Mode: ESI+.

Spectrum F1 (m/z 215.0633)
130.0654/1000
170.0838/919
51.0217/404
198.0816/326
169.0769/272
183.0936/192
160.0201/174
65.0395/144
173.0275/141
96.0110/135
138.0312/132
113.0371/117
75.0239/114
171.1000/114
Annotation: Tentative composition C12H11N2S+. Retention 12.0 min.
Assigned peaks: m/z 65.0395 C5H5+; m/z 130.0654 C9H8N+ loss of C3H3NS; m/z 169.0769 C11H9N2+ loss of CH2S; m/z 170.0838 C11H10N2+•
Chance of each structure for C12H10N2S [M+H]+: 1-Methyl-3-(2-thiazolyl)-1H-indole, Cn1cc(-c2nccs2)c2ccccc21, p=0.14; something else, p=0.86

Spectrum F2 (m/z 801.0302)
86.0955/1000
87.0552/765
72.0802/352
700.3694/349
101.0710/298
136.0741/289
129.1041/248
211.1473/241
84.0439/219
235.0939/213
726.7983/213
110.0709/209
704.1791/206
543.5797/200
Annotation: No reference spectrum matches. Formula: undetermined. Low-mass fragments fit 110.0709 C5H8N3+, 101.0710 C4H9N2O+, 87.0552 C3H7N2O+, 84.0439 C4H6NO+, 72.0802 C4H10N+. Retention 11.9 min.

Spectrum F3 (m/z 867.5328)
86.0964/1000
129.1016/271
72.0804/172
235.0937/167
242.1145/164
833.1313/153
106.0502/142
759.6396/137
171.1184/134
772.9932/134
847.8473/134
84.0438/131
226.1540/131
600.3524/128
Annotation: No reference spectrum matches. Formula: undetermined. Low-mass fragments fit 106.0502 C3H8NO3+, 86.0964 C5H12N+, 72.0804 C4H10N+. Retention 12.3 min.

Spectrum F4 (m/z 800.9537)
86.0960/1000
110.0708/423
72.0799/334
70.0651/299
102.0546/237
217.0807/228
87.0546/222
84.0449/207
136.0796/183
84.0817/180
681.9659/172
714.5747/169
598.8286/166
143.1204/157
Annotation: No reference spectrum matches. Formula: undetermined. Low-mass fragments fit 110.0708 C5H8N3+, 102.0546 C4H8NO2+, 86.0960 C5H12N+, 84.0449 C4H6NO+, 70.0651 C4H8N+. Retention 12.2 min.

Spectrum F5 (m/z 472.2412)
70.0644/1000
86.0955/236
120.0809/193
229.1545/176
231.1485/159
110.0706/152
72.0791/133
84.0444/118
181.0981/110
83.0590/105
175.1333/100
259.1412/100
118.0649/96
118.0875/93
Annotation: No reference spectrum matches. Formula: undetermined. Low-mass fragments fit 120.0809 C8H10N+, 118.0649 C8H8N+, 84.0444 C4H6NO+. Retention 10.1 min.

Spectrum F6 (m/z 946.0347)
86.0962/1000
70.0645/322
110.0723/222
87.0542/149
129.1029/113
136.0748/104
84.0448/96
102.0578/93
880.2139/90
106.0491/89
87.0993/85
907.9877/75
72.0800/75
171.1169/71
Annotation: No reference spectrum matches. Formula: undetermined. Low-mass fragments fit 171.1169 C13H15+, 129.1029 C6H13N2O+, 86.0962 C5H12N+, 84.0448 C4H6NO+, 70.0645 C4H8N+. Retention 12.0 min.

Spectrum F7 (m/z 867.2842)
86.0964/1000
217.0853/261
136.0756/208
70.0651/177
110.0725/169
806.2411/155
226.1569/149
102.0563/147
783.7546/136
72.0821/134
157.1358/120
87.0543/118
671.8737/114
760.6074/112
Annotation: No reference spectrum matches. Formula: undetermined. Low-mass fragments fit 86.0964 C5H12N+, 70.0651 C4H8N+. Retention 12.0 min.

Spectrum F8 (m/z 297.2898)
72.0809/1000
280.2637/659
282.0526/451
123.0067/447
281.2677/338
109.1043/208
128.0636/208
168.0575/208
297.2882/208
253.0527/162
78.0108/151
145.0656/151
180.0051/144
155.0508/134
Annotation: C18H37N2O+; most likely C18H36N2O as [M+H]+. No structure assigned. Retention 13.2 min.

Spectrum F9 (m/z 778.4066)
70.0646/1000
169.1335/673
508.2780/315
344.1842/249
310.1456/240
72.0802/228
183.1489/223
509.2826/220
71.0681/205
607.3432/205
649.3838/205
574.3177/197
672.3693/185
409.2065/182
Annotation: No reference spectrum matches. Formula: undetermined. Low-mass fragments fit 72.0802 C4H10N+, 70.0646 C4H8N+. Retention 11.3 min.

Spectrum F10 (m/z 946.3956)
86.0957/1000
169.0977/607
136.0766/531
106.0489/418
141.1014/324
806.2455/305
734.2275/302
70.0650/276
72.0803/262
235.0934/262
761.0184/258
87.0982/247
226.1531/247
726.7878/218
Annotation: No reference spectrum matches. Formula: undetermined. Low-mass fragments fit 169.0977 C8H13N2O2+, 136.0766 C8H10NO+, 72.0803 C4H10N+, 70.0650 C4H8N+. Retention 12.0 min.

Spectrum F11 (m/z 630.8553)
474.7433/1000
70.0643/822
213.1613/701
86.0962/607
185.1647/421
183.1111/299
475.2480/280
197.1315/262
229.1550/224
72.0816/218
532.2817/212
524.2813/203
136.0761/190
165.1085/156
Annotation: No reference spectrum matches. Formula: undetermined. Low-mass fragments fit 136.0761 C8H10NO+, 86.0962 C5H12N+, 72.0816 C4H10N+. Retention 10.8 min.

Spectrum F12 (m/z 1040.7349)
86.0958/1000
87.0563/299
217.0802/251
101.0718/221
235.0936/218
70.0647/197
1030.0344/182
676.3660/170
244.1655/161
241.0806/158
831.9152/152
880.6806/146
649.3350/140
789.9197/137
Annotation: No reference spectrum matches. Formula: undetermined. Low-mass fragments fit 101.0718 C4H9N2O+, 70.0647 C4H8N+. Retention 11.9 min.

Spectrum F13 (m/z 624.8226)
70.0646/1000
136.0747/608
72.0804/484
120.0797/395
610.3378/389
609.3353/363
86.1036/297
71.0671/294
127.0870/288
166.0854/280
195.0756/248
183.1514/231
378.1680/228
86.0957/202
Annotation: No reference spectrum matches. Formula: undetermined. Low-mass fragments fit 127.0870 C6H11N2O+, 72.0804 C4H10N+, 70.0646 C4H8N+. Retention 10.8 min.

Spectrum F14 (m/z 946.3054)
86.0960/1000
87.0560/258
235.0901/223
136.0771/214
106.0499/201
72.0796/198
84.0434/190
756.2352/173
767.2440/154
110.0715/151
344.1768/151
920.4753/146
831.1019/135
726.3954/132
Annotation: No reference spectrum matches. Formula: undetermined. Low-mass fragments fit 110.0715 C5H8N3+, 106.0499 C3H8NO3+, 87.0560 C3H7N2O+, 86.0960 C5H12N+. Retention 12.2 min.

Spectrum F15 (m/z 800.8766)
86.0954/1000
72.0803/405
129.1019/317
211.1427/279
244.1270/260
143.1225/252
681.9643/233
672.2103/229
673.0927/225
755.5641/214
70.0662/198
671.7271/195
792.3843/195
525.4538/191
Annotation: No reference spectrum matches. Formula: undetermined. Low-mass fragments fit 72.0803 C4H10N+. Retention 12.1 min.

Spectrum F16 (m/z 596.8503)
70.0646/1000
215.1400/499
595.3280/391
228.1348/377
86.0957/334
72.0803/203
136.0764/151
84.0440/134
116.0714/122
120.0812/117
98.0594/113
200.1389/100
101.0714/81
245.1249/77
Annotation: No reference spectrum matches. Formula: undetermined. Low-mass fragments fit 136.0764 C8H10NO+, 120.0812 C8H10N+, 116.0714 C5H10NO2+, 101.0714 C4H9N2O+, 84.0440 C4H6NO+, 72.0803 C4H10N+, 70.0646 C4H8N+. Retention 9.7 min.

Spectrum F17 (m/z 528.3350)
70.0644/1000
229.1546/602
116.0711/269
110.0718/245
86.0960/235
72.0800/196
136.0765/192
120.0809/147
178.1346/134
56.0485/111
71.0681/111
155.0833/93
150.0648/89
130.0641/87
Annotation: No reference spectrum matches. Formula: undetermined. Low-mass fragments fit 136.0765 C8H10NO+, 120.0809 C8H10N+, 116.0711 C5H10NO2+, 86.0960 C5H12N+. Retention 10.3 min.

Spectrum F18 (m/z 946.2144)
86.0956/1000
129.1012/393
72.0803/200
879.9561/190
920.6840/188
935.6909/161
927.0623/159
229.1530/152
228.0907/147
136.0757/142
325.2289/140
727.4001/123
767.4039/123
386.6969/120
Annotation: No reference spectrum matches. Formula: undetermined. Low-mass fragments fit 72.0803 C4H10N+. Retention 12.3 min.

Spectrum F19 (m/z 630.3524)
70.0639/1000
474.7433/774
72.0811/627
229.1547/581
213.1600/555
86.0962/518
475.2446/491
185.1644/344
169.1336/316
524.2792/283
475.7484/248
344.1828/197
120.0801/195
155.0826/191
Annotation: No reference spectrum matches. Formula: undetermined. Low-mass fragments fit 86.0962 C5H12N+, 72.0811 C4H10N+. Retention 10.8 min.

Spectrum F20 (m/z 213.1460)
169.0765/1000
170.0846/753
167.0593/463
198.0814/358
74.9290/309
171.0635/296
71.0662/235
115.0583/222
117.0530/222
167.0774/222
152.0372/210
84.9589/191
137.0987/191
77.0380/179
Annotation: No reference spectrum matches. Formula: undetermined. Retention 11.2 min.

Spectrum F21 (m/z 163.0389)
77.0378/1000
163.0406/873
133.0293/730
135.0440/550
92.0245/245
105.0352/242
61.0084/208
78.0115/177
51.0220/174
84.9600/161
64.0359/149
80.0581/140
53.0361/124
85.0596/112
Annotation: Tentatively 3-hydroxycumarine, O=c1oc2ccccc2cc1O or a related isomer (C9H6O3, [M+H]+). Retention 10.9 min.
Assigned peaks: m/z 51.0220 C4H3+; m/z 77.0378 C6H5+ loss of C3H2O3; m/z 133.0293 C8H5O2+ loss of CH2O; m/z 135.0440 C8H7O2+ loss of CO; m/z 163.0406 C9H7O3+ precursor
Chance of each structure: 3-hydroxycumarine, O=c1oc2ccccc2cc1O as [M+H]+, p=0.39; 3-hydroxy-4-methoxy-3H-2-benzofuran-1-one, COc1cccc2c1C(O)OC2=O as [M+H-H2O]+, p=0.07; 3-hydroxychromen-7-one, O=c1ccc2cc(O)coc-2c1 as [M+H]+, p=0.04; something else, p=0.50

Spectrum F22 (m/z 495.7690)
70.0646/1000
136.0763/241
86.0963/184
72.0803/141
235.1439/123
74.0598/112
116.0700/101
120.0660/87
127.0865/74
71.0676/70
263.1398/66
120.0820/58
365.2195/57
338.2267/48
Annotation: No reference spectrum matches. Formula: undetermined. Low-mass fragments fit 136.0763 C8H10NO+, 120.0660 C4H10NO3+, 86.0963 C5H12N+, 74.0598 C3H8NO+, 72.0803 C4H10N+, 70.0646 C4H8N+. Retention 9.7 min.

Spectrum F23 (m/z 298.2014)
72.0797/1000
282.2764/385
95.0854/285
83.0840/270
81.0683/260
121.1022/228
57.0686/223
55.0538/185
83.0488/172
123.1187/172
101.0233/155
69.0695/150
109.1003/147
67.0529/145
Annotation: Tentative composition C16H28NO4+. Retention 14.1 min.

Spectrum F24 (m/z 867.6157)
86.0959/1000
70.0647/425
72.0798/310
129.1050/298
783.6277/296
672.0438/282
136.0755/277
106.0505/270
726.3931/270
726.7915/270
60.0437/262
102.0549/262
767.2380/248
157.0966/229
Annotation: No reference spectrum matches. Formula: undetermined. Low-mass fragments fit 106.0505 C3H8NO3+, 102.0549 C4H8NO2+, 86.0959 C5H12N+, 70.0647 C4H8N+. Retention 12.0 min.

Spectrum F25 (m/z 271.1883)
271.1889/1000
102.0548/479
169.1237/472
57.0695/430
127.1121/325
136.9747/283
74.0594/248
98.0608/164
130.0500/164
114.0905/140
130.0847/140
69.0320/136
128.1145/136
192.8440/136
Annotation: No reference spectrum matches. Formula: undetermined. Low-mass fragments fit 57.0695 C4H9+. Retention 12.5 min.

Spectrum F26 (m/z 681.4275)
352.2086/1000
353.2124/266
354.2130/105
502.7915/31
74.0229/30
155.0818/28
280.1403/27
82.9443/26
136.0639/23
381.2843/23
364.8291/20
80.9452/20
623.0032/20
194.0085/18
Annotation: C34H62N2NaO10+; most likely C17H31NO5 as [2M+Na]+. No structure assigned. Class: Carboxylic acids and derivatives. This ion alone may not settle the call. Retention 14.1 min.
Assigned peaks: m/z 352.2086 C17H31NNaO5+

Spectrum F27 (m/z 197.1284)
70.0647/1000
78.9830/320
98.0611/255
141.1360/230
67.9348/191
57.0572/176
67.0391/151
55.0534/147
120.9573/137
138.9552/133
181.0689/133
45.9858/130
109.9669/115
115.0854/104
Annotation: Tentative composition C10H17N2O2+. Retention 12.1 min.

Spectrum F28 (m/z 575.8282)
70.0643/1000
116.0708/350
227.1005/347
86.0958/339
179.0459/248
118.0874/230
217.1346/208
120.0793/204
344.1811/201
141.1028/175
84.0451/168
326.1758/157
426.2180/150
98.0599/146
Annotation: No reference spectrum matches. Formula: undetermined. Low-mass fragments fit 141.1028 C7H13N2O+, 116.0708 C5H10NO2+, 84.0451 C4H6NO+. Retention 11.4 min.

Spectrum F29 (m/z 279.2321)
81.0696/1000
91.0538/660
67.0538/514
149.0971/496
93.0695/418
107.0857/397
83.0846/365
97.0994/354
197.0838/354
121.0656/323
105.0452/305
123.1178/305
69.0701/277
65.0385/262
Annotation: Ion formula C18H31O2+; adduct and structure open. Retention 14.0 min.

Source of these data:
Sample origin: Pseudomonas aeruginosa
MS platform: timsTOF Pro
Sample: extract: methanol; strain: isolate ZG302383; time: grown to OD600 about 2; method: reversed-phase C18 LC-MS, ESI positive, timsTOF Pro; material: bacterial cell pellet; medium: LB medium
Data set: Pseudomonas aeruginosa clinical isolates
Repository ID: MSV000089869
